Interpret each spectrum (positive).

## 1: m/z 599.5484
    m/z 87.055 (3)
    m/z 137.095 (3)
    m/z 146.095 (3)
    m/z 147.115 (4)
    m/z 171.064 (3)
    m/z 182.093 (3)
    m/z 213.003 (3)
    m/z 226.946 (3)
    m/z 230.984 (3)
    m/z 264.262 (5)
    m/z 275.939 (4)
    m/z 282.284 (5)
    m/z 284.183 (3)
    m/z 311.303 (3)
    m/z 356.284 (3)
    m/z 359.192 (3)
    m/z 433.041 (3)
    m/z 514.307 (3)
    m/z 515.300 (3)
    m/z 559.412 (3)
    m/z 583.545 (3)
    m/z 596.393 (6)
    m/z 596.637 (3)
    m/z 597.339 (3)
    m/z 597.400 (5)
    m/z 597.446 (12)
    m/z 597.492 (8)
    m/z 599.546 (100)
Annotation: Tentative composition C37H72N2NaO2+. This ion alone may not settle the call. Observed at 821 s.

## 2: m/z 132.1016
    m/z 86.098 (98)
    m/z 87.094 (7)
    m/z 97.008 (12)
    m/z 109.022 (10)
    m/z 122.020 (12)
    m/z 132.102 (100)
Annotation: Ion formula C6H14NO2+; adduct and structure open. This scan alone may not settle the call. Observed at 824 s.

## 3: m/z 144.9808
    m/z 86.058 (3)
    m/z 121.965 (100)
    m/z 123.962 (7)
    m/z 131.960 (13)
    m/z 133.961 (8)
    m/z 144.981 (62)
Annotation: Likely inorganic or metal-containing ion. Confidence 0.80. Observed at 827 s.

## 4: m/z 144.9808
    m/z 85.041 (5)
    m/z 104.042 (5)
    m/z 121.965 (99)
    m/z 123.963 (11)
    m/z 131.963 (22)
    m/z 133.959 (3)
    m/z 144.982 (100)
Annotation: Likely inorganic or metal-containing ion. Confidence 0.80. Observed at 828 s.

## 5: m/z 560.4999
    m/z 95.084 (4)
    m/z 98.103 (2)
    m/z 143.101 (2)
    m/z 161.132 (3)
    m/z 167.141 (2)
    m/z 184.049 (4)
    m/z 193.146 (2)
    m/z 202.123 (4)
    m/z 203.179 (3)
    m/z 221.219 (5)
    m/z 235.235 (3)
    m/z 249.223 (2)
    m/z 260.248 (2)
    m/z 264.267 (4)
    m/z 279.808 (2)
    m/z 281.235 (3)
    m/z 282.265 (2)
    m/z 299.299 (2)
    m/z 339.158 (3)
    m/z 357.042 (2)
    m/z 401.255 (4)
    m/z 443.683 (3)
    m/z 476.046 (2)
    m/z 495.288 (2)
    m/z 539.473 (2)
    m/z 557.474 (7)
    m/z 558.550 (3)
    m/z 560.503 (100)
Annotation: Tentative composition C36H66NO3+. This scan alone may not settle the call. Observed at 829 s.

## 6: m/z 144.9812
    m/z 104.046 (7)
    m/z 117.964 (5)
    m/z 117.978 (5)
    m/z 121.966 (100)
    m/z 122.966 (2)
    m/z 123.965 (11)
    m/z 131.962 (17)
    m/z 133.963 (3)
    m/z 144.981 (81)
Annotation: Likely inorganic or metal-containing ion. Confidence 0.80. Observed at 830 s.

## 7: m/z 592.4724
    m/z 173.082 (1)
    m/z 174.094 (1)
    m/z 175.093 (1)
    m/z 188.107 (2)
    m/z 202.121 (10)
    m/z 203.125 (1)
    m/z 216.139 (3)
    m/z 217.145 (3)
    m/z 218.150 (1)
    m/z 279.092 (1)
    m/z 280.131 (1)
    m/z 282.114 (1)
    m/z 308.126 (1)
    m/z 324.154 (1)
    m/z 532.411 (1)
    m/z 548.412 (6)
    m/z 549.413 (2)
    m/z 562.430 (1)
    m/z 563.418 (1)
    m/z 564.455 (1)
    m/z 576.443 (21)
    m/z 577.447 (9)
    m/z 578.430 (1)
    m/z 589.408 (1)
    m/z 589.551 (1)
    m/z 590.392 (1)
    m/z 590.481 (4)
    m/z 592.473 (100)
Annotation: Formula candidates: C32H66NO8+ (score 0.15, explains 73%). Observed at 839 s.

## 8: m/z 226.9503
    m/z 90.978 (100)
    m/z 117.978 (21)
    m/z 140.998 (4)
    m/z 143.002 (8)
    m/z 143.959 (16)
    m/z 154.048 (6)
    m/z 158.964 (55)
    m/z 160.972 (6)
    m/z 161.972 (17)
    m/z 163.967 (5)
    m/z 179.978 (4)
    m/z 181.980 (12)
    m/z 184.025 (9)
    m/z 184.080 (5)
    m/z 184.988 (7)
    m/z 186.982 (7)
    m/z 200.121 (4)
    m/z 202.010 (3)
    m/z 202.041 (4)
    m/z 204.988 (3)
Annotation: Likely inorganic or metal-containing ion. Confidence 0.80. Observed at 846 s.

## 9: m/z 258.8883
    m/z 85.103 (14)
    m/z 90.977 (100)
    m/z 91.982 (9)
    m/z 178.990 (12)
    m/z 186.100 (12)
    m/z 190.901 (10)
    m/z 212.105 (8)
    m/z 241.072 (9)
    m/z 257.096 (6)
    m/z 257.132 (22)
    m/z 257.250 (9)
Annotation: Reads as salt cluster ion (CH5O4Cl2Na3K+). This scan alone may not settle the call. Confidence 0.94. Observed at 847 s.

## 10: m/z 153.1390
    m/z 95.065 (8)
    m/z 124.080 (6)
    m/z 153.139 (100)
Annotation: Tentative composition C9H17N2+. This scan alone may not settle the call. Observed at 847 s.

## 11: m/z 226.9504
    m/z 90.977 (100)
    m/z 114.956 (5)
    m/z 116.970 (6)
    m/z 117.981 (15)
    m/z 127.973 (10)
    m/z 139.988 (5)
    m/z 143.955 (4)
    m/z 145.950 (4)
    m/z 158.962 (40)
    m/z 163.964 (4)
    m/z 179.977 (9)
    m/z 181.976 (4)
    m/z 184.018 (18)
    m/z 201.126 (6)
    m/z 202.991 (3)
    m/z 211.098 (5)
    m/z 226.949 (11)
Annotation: Likely inorganic or metal-containing ion. Confidence 0.80. Observed at 849 s.

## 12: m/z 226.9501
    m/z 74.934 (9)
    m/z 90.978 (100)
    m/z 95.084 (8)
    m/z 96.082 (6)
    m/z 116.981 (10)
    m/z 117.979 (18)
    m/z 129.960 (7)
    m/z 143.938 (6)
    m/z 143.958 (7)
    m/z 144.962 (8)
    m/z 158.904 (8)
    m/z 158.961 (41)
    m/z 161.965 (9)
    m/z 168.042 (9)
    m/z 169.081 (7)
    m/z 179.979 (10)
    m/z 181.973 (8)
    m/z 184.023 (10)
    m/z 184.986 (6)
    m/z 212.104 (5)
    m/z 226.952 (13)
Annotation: Likely inorganic or metal-containing ion. Confidence 0.80. Observed at 850 s.

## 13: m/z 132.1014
    m/z 86.097 (100) "C5H12N+ loss of CH2O2"
    m/z 87.100 (5)
    m/z 88.003 (6)
    m/z 106.015 (12)
    m/z 111.021 (6)
    m/z 112.017 (6)
    m/z 116.971 (5)
    m/z 123.965 (5)
    m/z 132.101 (59) "precursor"
Annotation: Tentatively Leucine, CC(C)CC(N)C(=O)O or a related isomer (C6H13NO2, [M+H]+). This scan alone may not settle the call. Confidence 0.67. Observed at 859 s.
Possible structures for C6H13NO2 [M+H]+ (probability): Leucine, CC(C)CC(N)C(=O)O, p=0.67; Isoleucine, CCC(C)C(N)C(=O)O, p=0.04; none of these, p=0.29

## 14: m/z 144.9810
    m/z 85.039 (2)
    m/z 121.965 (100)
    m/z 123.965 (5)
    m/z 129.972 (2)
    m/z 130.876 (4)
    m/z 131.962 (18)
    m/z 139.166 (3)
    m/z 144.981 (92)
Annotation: Likely inorganic or metal-containing ion. Confidence 0.80. Observed at 860 s.

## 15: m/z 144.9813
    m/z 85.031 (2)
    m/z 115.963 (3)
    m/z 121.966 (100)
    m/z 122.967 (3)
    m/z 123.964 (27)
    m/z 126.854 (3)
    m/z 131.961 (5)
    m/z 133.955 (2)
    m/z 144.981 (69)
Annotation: Likely inorganic or metal-containing ion. Confidence 0.80. Observed at 861 s.

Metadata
Source: Mus musculus
MS platform: maXis
Sample metadata: method: reverse phase C18, ESI positive, maXis Impact HD; antibiotics: none; material: feces; genotype: Iga knockout; treatment: normal chow diet; time: 2 months; extract: ethanol-water (9:1); health: no IgA; strain: C57Bl/6
Dataset: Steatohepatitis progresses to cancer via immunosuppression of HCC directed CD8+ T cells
